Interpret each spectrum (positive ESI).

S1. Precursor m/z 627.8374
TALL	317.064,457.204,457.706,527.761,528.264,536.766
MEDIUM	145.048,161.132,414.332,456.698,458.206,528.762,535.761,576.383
Small ions: 161.132 C12H17+. No formula scored well. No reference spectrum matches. RT = 3.1 min

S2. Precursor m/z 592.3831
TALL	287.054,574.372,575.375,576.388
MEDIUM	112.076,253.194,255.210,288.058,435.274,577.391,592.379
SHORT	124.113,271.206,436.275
Ion formula probably C33H54NO8+. Likely class: Steroids and steroid derivatives. RT = 2.9 min.
Peak formulas, by exact mass: 592.379 C33H54NO8+ (precursor); 574.372 C33H52NO7+ loss of H2O; 435.274 C25H39O6+; 287.054 C15H11O6+; 271.206 C19H27O+; 255.210 C19H27+; 253.194 C19H25+; 112.076 C6H10NO+

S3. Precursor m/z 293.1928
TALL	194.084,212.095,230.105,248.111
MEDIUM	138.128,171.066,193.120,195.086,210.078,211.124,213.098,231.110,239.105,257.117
Small ions: 138.128 C9H16N+. No formula scored well. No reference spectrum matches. RT = 3.1 min

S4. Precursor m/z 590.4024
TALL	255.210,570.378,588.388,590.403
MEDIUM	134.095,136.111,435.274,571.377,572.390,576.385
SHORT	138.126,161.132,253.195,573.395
Losses from the precursor: H2O to 572.390. Candidate ion formulas, none certain: C34H56NO7+ 0.80. Under C34H56NO7+: peaks explained: 576.385 C33H54NO7+, 572.390 C34H54NO6+, 435.274 C25H39O6+, 255.210 C19H27+, 253.195 C19H25+, 161.132 C12H17+, 136.111 C9H14N+. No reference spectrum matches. RT = 3.3 min

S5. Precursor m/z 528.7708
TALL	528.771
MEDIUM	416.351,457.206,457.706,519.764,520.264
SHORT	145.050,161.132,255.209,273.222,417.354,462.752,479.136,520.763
Small ions: 161.132 C12H17+. No formula scored well. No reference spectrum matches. RT = 3.2 min

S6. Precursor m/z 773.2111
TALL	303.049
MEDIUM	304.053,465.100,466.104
Tentatively CC1OC(OCC2OC(Oc3cc(O)c4c(=O)c(OC5OC(CO)C(O)C(O)C5O)c(-c5ccc(O)c(O)c5)oc4c3)C(O)C(O)C2O)C(O)C(O)C1O or a related isomer (C33H40O21, [M+H]+). RT = 2.2 min.
Peak formulas, by exact mass: 465.100 C21H21O12+; 303.049 C15H11O7+

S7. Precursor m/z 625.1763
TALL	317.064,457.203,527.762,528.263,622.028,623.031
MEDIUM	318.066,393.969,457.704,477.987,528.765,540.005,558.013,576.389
Ion formula C28H33O16+; adduct and structure open. Much of the strong signal is not assigned to this ion. RT = 3.0 min

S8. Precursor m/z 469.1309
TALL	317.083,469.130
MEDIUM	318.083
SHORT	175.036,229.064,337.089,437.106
Likely Gaultherin, COC(=O)c1ccccc1OC1OC(COC2OCC(O)C(O)C2O)C(O)C(O)C1O or a close isomer (C19H26O12, [M+Na]+). Likely class: Organooxygen compounds. RT = 2.4 min.
Peak formulas, by exact mass: 469.130 C19H26NaO12+ (precursor); 437.106 C18H22NaO11+ loss of CH4O; 337.089 C14H18NaO8+; 317.083 C11H18NaO9+; 229.064 C17H9O+; 175.036 C8H8NaO3+
Candidates for C19H26O12 [M+Na]+, with the chance of each: Gaultherin, COC(=O)c1ccccc1OC1OC(COC2OCC(O)C(O)C2O)C(O)C(O)C1O: 0.40; none of these: 0.60

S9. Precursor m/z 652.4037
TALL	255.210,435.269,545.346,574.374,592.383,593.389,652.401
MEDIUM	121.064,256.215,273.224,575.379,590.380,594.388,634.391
Likely formula C35H57NO10 ([M+H]+, ion C35H58NO10+). RT = 3.2 min.
Peak formulas, by exact mass: 652.401 C35H58NO10+ (precursor); 634.391 C35H56NO9+ loss of H2O; 592.383 C33H54NO8+ loss of C2H4O2; 590.380 C34H54O8+•; 575.379 C30H55O10+ loss of C5H3N; 574.374 C33H52NO7+ loss of C2H6O3; 545.346 C32H49O7+; 255.210 C19H27+; 121.064 C8H9O+
Candidates for C35H57NO10 [M+H]+, with the chance of each: CC(=O)OC1CC(CO)CNC12OC1CC3C4CCC5CC(OC6OC(CO)C(O)C(O)C6O)CCC5(C)C4CCC3(C)C1C2C (in silico): 0.21; none of these: 0.79

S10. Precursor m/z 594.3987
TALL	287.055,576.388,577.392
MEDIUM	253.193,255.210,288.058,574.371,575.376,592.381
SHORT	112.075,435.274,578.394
Ion formula probably C33H56NO8+. RT = 3.0 min.
Peak formulas, by exact mass: 576.388 C33H54NO7+ loss of H2O; 435.274 C25H39O6+; 287.055 C15H11O6+; 255.210 C19H27+; 112.075 C6H10NO+

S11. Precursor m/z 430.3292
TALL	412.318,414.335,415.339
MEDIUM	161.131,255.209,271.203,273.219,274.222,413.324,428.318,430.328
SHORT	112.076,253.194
Ion formula C27H44NO3+; adduct and structure open. RT = 3.0 min

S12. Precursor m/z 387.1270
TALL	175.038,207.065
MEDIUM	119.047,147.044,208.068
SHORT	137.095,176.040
Likely Sinapoylhexoside, COc1cc(C=CC(=O)OC2OC(CO)C(O)C(O)C2O)cc(OC)c1O or a close isomer (C17H22O10, [M+H]+). Likely class: Cinnamic acids and derivatives. RT = 2.4 min.
Peak formulas, by exact mass: 207.065 C11H11O4+; 175.038 C10H7O3+; 147.044 C9H7O2+
Candidates for C17H22O10 [M+H]+, with the chance of each: COc1cc(C=CC(=O)OCC2OC(O)C(O)C(O)C2O)cc(OC)c1O: 0.11; Sinapoylhexoside, COc1cc(C=CC(=O)OC2OC(CO)C(O)C(O)C2O)cc(OC)c1O: 0.10; none of these: 0.79

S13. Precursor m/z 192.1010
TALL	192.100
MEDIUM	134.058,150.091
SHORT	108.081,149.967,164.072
Ion formula C11H14NO2+; adduct and structure open. A better scan would help confirm this. RT = 1.9 min.
Peak formulas, by exact mass: 192.100 C11H14NO2+ (precursor); 150.091 C9H12NO+ loss of C2H2O; 108.081 C7H10N+ loss of C4H4O2

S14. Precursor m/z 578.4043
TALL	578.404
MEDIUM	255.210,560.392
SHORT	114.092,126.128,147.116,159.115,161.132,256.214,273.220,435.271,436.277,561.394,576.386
Likely CC1CCC2(NC1)OC1CC3C4CCC5CC(OC6OC(CO)C(O)C(O)C6O)CCC5(C)C4CCC3(C)C1C2C or a close isomer (C33H55NO7, [M+H]+). RT = 3.2 min.
Peak formulas, by exact mass: 578.404 C33H56NO7+ (precursor); 560.392 C33H54NO6+ loss of H2O; 435.271 C25H39O6+; 273.220 C19H29O+; 255.210 C19H27+; 161.132 C12H17+; 147.116 C11H15+; 126.128 C8H16N+; 114.092 C6H12NO+
Candidates for C33H55NO7 [M+H]+, with the chance of each: CC1CCC2(NC1)OC1CC3C4CCC5CC(OC6OC(CO)C(O)C(O)C6O)CCC5(C)C4CCC3(C)C1C2C: 0.71; none of these: 0.29

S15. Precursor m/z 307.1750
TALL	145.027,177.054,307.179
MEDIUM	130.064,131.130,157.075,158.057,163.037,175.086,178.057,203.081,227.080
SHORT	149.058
[M+H]+ of C15H22N4O3; best candidate, uncertain: Feruloyl agmatine, COc1cc(C=CC(=O)NCCCCNC(=N)N)ccc1O. RT = 1.9 min.
Peak formulas, by exact mass: 307.179 C15H23N4O3+ (precursor); 203.081 C11H11N2O2+; 177.054 C10H9O3+; 175.086 C10H11N2O+; 157.075 C10H9N2+; 145.027 C9H5O2+; 130.064 C9H8N+
Candidates for C15H22N4O3 [M+H]+, with the chance of each: Feruloyl agmatine, COc1cc(C=CC(=O)NCCCCNC(=N)N)ccc1O: 0.66; none of these: 0.34

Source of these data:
Source: Solanum lycopersicum
Acquired on: maXis
This injection: material: stem; method: maXis QTOF, C18, positive mode
Study: 3D Nightshade MaXis
Tags: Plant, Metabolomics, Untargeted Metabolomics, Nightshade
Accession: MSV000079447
